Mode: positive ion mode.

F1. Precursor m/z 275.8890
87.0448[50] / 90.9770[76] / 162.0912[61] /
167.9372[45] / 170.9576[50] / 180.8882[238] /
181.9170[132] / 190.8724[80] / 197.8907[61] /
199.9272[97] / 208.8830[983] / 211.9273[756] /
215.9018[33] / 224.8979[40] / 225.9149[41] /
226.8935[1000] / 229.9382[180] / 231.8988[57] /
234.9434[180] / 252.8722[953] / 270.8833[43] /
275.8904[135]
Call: Likely inorganic or metal-containing ion. Confidence 0.80. RT 9.5 min.

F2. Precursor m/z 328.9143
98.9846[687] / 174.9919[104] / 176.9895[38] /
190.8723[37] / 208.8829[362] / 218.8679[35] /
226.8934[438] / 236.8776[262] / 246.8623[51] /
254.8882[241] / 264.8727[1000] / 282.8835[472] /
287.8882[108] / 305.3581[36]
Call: Likely inorganic or metal-containing ion. Confidence 0.80. RT 9.2 min.

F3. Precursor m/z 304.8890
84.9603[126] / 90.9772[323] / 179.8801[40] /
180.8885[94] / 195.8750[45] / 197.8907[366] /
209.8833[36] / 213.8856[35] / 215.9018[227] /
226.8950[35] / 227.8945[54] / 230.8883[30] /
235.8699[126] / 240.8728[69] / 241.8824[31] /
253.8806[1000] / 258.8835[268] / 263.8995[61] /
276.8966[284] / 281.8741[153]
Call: Likely inorganic or metal-containing ion. Confidence 0.80. RT 9.1 min.

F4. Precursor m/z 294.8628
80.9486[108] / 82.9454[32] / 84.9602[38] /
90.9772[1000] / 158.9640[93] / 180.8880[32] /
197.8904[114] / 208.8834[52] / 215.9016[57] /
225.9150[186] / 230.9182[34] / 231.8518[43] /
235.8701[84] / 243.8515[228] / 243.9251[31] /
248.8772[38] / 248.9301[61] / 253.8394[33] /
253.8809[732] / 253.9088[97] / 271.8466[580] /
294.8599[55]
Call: Likely inorganic or metal-containing ion. Confidence 0.80. RT 9.2 min.

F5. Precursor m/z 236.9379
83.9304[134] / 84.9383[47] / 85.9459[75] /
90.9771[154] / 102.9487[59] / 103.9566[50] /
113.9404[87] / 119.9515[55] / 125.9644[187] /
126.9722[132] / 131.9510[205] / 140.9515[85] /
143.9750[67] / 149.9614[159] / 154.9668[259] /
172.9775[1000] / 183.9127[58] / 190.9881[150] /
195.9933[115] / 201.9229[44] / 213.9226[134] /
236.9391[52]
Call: Likely inorganic or metal-containing ion. Confidence 0.80. RT 9.0 min.

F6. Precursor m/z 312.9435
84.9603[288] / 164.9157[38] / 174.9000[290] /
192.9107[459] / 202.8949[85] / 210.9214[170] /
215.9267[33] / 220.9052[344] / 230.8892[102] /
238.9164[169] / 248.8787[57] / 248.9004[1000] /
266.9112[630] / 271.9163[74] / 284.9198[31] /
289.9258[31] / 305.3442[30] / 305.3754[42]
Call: Likely inorganic or metal-containing ion. Confidence 0.80. RT 9.2 min.

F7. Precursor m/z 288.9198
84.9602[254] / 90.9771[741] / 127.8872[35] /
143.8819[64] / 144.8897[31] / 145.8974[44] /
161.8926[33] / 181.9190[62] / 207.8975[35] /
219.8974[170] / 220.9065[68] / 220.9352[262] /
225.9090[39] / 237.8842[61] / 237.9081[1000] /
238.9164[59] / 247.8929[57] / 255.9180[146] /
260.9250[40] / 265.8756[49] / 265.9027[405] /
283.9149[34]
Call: Likely inorganic or metal-containing ion. Confidence 0.80. RT 9.8 min.

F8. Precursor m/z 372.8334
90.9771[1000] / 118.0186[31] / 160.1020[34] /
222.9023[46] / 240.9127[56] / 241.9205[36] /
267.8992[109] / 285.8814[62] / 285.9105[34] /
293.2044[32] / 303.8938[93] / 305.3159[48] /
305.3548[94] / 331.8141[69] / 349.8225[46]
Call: Likely inorganic or metal-containing ion. Confidence 0.80. RT 9.6 min.

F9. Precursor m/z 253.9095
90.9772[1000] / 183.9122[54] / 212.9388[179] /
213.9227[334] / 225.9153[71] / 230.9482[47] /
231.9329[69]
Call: Likely inorganic or metal-containing ion. Confidence 0.80. RT 10.0 min.

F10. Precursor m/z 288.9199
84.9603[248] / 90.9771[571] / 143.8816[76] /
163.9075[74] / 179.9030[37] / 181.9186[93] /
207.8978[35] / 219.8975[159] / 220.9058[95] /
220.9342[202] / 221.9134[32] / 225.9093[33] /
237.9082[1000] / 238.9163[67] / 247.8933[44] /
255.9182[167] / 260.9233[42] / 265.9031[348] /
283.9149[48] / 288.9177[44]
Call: Likely inorganic or metal-containing ion. Confidence 0.80. RT 9.4 min.

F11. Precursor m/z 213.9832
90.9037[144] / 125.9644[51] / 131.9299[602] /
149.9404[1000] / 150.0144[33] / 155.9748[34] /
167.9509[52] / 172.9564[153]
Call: Likely inorganic or metal-containing ion. Confidence 0.80. RT 9.1 min.

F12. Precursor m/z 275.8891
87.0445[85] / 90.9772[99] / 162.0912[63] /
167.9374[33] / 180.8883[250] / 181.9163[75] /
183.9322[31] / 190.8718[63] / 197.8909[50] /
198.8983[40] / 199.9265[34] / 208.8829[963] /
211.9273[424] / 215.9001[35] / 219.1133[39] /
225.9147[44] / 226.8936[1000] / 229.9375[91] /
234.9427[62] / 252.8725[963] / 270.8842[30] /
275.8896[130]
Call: Likely inorganic or metal-containing ion. Confidence 0.80. RT 10.1 min.

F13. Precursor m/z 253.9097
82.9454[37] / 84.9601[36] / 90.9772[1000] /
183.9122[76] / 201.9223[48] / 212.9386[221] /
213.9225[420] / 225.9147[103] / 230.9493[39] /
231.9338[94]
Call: Likely inorganic or metal-containing ion. Confidence 0.80. RT 9.5 min.

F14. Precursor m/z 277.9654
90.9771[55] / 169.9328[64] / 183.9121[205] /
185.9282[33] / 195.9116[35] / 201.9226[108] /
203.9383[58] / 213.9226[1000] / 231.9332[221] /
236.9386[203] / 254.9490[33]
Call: Likely inorganic or metal-containing ion. Confidence 0.80. RT 9.4 min.

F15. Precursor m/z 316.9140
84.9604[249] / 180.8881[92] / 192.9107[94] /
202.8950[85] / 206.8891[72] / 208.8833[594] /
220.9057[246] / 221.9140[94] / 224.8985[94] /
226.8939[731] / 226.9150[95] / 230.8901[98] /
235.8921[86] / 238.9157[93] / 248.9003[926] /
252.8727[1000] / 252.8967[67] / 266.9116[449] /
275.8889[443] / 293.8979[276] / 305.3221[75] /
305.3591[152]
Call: Likely inorganic or metal-containing ion. Confidence 0.80. RT 9.5 min.

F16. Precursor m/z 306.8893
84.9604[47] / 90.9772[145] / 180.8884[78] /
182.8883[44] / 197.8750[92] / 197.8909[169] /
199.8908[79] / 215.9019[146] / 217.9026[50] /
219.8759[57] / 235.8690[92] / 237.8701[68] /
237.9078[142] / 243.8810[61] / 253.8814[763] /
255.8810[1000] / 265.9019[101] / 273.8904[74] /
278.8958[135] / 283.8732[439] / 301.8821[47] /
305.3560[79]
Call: Likely inorganic or metal-containing ion. Confidence 0.80. RT 9.4 min.

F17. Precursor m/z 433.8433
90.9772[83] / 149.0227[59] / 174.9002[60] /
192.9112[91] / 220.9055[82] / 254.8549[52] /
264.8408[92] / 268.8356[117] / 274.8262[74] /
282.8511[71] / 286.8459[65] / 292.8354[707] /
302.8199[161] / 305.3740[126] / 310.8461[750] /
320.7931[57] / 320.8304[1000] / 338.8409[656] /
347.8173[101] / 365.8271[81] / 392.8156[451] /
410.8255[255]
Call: Likely inorganic or metal-containing ion. Confidence 0.80. RT 9.4 min.

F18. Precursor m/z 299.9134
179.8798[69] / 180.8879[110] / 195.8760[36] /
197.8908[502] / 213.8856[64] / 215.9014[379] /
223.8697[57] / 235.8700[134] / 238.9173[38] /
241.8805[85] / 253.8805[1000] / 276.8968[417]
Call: Likely inorganic or metal-containing ion. Confidence 0.80. RT 9.2 min.

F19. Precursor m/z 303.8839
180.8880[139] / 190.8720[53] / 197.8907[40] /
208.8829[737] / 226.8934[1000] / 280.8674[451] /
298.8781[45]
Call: Likely inorganic or metal-containing ion. Confidence 0.80. RT 9.7 min.

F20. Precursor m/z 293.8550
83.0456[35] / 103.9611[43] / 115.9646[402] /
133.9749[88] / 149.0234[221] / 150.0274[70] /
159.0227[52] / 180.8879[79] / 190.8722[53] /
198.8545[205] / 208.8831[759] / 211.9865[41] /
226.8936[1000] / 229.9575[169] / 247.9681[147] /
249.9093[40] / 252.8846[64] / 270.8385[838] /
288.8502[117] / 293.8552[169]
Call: Likely inorganic or metal-containing ion. Confidence 0.80. RT 9.3 min.

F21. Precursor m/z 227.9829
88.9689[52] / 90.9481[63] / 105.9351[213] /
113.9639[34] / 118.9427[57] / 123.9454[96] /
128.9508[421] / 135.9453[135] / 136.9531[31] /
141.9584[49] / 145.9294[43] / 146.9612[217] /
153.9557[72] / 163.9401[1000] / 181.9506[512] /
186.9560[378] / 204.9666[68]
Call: Likely inorganic or metal-containing ion. Confidence 0.80. RT 9.5 min.

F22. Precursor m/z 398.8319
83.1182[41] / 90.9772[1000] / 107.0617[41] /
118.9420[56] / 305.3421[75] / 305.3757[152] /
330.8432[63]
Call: Likely inorganic or metal-containing ion. A better scan would help confirm this. Confidence 0.77. RT 9.4 min.

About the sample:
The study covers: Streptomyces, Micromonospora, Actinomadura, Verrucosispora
MS platform: Q Exactive
Sample: time: 7 days; material: bacterial culture crude extract; extract: ethyl acetate; method: Q Exactive, C18, positive mode; strain: PTE-067; medium: medium A1
Dataset: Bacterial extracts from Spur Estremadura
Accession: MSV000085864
